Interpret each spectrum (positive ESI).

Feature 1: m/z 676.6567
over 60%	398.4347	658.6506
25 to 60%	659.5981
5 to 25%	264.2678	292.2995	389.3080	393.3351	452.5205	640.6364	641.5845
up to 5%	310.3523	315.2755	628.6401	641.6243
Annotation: Best ion formula, uncertain: C44H86NO3+. Estimated probability 0.76. Eluted at 536 s.
Assigned peaks: 658.6506 C44H84NO2+ loss of H2O; 640.6364 C44H82NO+ loss of 2 H2O; 452.5205 C31H66N+; 398.4347 C26H56NO+; 393.3351 C25H45O3+; 292.2995 C20H38N+; 264.2678 C18H34N+

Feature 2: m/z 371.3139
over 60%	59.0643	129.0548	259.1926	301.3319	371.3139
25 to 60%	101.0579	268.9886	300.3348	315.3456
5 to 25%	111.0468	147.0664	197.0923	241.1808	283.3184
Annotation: Best ion formula, uncertain: C22H43O4+. Eluted at 524 s.

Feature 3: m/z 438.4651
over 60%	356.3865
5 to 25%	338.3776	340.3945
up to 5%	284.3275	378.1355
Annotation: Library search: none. Ranked ion formulas (unconfirmed): C29H60NO+ (71% of fragment height). Top candidate: [M+H]+ of C29H59NO. Under C29H60NO+: peaks explained: 356.3865 C23H50NO+, 340.3945 C23H50N+, 338.3776 C23H48N+. Eluted at 557 s.

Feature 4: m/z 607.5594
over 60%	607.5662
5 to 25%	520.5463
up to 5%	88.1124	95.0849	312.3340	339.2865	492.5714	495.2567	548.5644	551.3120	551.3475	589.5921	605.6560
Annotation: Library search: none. No formula scored well. Low-mass fragments fit 95.0849 C7H11+, 88.1124 C5H14N+. Eluted at 532 s.

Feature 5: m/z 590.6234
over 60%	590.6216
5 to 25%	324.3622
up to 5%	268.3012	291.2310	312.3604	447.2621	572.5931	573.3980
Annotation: Best ion formula, uncertain: C40H80NO+. Estimated probability 0.85. Eluted at 563 s.
Chance of each structure for C40H79NO [M+H]+: N-[(E)-docos-13-enyl]octadecanamide, CCCCCCCCC=CCCCCCCCCCCCCNC(=O)CCCCCCCCCCCCCCCCC 42%; N-[(Z)-octadec-9-enyl]docosanamide, CCCCCCCCC=CCCCCCCCCNC(=O)CCCCCCCCCCCCCCCCCCCCC 21%; none of these 37%
Assigned peaks: 590.6216 precursor; 324.3622 C22H46N+; 312.3604 C21H46N+; 268.3012 C18H38N+

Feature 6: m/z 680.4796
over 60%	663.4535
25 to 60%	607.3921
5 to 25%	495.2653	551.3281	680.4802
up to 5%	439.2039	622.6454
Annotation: Tentatively Tris(2,4-di-tert-butylphenyl)phosphate, CC(C)(C)c1ccc(OP(=O)(Oc2ccc(C(C)(C)C)cc2C(C)(C)C)Oc2ccc(C(C)(C)C)cc2C(C)(C)C)c(C(C)(C)C)c1 (C42H63O4P, [M+NH4]+). Class: Organic phosphoric acids and derivatives. Estimated probability 0.61. Eluted at 522 s.
Chance of each structure for C42H63O4P [M+NH4]+: Tris(2,4-di-tert-butylphenyl)phosphate, CC(C)(C)c1ccc(OP(=O)(Oc2ccc(C(C)(C)C)cc2C(C)(C)C)Oc2ccc(C(C)(C)C)cc2C(C)(C)C)c(C(C)(C)C)c1 61%; tris(3,5-ditert-butylphenyl) phosphate, CC(C)(C)c1cc(OP(=O)(Oc2cc(C(C)(C)C)cc(C(C)(C)C)c2)Oc2cc(C(C)(C)C)cc(C(C)(C)C)c2)cc(C(C)(C)C)c1 4%; none of these 35%
Assigned peaks: 680.4802 precursor; 663.4535 C42H64O4P+ loss of NH3; 607.3921 C38H56O4P+ loss of C4H11N; 551.3281 C34H48O4P+; 495.2653 C30H40O4P+

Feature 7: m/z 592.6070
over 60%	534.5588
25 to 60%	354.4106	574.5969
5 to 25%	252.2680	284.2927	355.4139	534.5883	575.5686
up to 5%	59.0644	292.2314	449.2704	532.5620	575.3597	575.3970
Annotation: Reads as inorganic or metal-containing ion. A better scan would help confirm this. Estimated probability 0.55. Eluted at 522 s.

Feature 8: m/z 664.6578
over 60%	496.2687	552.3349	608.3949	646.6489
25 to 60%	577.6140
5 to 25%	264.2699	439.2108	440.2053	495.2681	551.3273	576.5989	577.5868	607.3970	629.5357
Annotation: Likely formula C43H85NO3 ([M+H]+, ion C43H86NO3+). Eluted at 548 s.

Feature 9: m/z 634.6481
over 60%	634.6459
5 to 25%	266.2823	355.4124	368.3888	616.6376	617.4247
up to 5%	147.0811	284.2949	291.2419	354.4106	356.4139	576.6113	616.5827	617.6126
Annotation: Best ion formula, uncertain: C42H84NO2+. Another ion of the same compound would help confirm this. Eluted at 543 s.

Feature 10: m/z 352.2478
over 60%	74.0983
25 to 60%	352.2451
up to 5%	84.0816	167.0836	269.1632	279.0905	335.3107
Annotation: Ion formula C20H34NO4+; adduct and structure open. A better scan would help confirm this. Eluted at 549 s.

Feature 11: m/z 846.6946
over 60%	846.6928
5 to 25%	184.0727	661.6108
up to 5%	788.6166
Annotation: Likely formula C48H96NO8P ([M+H]+, ion C48H97NO8P+). Estimated probability 0.85. Eluted at 533 s.
Assigned peaks: 846.6928 precursor; 788.6166 C44H87NO8P+ loss of C4H10; 661.6108 C43H81O4+; 184.0727 C5H15NO4P+

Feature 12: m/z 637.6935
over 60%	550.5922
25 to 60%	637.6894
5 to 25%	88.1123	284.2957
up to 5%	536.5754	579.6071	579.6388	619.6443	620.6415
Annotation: Reads as inorganic or metal-containing ion. Estimated probability 0.80. Eluted at 545 s.

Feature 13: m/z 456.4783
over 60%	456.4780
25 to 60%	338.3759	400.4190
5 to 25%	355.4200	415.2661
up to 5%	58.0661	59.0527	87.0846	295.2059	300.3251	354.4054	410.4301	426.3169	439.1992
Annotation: Best ion formula, uncertain: C29H62NO2+. A better scan would help confirm this. Eluted at 520 s.

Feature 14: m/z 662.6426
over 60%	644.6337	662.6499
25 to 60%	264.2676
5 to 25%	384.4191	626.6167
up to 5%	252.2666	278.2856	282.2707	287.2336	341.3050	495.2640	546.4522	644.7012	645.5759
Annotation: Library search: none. Ranked ion formulas (unconfirmed): C43H84NO3+ (55% of fragment height). Top candidate: [M+H]+ of C43H83NO3. Under C43H84NO3+: main product ions: 644.6337 C43H82NO2+, 384.4191 C25H54NO+, 341.3050 C21H41O3+, 264.2676 C18H34N+. Losses from the precursor: H2O to 644.6337. Eluted at 522 s.

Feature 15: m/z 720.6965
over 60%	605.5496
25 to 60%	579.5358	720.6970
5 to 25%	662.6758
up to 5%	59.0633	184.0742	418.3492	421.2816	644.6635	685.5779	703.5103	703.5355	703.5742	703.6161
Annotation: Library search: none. Ranked ion formulas (unconfirmed): C50H90NO+ (39% of fragment height). Eluted at 523 s.

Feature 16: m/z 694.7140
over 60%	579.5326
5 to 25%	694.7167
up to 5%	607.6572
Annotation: Reads as inorganic or metal-containing ion. Estimated probability 0.80. Eluted at 560 s.

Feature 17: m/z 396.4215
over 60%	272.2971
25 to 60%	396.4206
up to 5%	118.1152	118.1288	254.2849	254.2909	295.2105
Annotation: Best ion formula, uncertain: C26H54NO+. A better scan would help confirm this. Eluted at 547 s.

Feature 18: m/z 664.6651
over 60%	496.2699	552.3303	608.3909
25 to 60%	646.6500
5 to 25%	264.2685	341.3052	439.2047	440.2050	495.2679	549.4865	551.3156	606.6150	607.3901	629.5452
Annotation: Ion formula C43H86NO3+; adduct and structure open. Eluted at 517 s.

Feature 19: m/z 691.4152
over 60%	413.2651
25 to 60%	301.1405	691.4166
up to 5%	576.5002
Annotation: Best ion formula, uncertain: C40H60NaO8+. A better scan would help confirm this. Estimated probability 0.58. Eluted at 520 s.
Assigned peaks: 691.4166 precursor; 413.2651 C24H38NaO4+; 301.1405 C16H22NaO4+

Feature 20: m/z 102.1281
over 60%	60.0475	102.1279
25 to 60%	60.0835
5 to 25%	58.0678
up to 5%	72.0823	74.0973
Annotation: Best ion formula, uncertain: C6H16N+. Eluted at 542 s.

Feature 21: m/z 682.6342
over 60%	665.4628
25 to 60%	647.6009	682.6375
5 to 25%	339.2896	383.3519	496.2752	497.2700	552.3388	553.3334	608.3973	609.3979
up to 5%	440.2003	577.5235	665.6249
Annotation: Ion formula C42H84NO5+; adduct and structure open. Eluted at 545 s.

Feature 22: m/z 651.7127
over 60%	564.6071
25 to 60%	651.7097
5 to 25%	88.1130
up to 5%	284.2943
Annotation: Reads as inorganic or metal-containing ion. A better scan would help confirm this. Estimated probability 0.72. Eluted at 555 s.

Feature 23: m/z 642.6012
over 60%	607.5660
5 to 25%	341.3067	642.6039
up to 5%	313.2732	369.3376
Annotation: Best ion formula, uncertain: C39H80NO5+. Eluted at 532 s.
Assigned peaks: 642.6039 precursor; 607.5660 C39H75O4+ loss of H2O + NH3; 341.3067 C21H41O3+

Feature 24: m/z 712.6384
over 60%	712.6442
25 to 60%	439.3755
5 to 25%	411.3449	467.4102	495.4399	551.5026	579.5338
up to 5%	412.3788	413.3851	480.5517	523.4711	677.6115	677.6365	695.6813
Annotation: Best ion formula, uncertain: C43H86NO6+. Eluted at 570 s.
Assigned peaks: 712.6442 precursor; 677.6115 C43H81O5+ loss of H2O + NH3; 579.5338 C37H71O4+; 551.5026 C35H67O4+; 523.4711 C33H63O4+; 495.4399 C31H59O4+; 480.5517 C33H70N+; 467.4102 C29H55O4+; 439.3755 C27H51O4+; 412.3788 C25H50NO3+; 411.3449 C25H47O4+

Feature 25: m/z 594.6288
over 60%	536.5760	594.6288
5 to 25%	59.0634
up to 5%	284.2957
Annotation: Reads as inorganic or metal-containing ion. Estimated probability 0.80. Eluted at 528 s.

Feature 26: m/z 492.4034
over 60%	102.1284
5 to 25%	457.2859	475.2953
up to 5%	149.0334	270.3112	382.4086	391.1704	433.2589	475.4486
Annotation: Best ion formula, uncertain: C30H54NO4+. A better scan would help confirm this. Estimated probability 0.78. Eluted at 530 s.

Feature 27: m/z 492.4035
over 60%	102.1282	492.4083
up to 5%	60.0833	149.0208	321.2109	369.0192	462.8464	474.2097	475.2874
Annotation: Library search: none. Ranked ion formulas (unconfirmed): C30H54NO4+ (31% of fragment height). Low-mass fragments fit 102.1282 C6H16N+. Eluted at 550 s.

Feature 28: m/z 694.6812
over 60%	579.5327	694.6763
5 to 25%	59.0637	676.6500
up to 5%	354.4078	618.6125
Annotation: Reads as inorganic or metal-containing ion. Estimated probability 0.80. Eluted at 523 s.

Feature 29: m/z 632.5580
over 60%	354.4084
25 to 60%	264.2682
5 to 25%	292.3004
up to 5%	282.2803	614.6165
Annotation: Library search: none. Ranked ion formulas (unconfirmed): C40H74NO4+ (77% of fragment height). Under C40H74NO4+: peaks explained: 354.4084 C24H52N+, 292.3004 C20H38N+, 264.2682 C18H34N+. Eluted at 530 s.

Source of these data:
Organism or sample type: Mus musculus
This injection: strain: C57BL/6; treatment: control diet; material: dorsal root ganglia; time: 24 weeks of age
Title: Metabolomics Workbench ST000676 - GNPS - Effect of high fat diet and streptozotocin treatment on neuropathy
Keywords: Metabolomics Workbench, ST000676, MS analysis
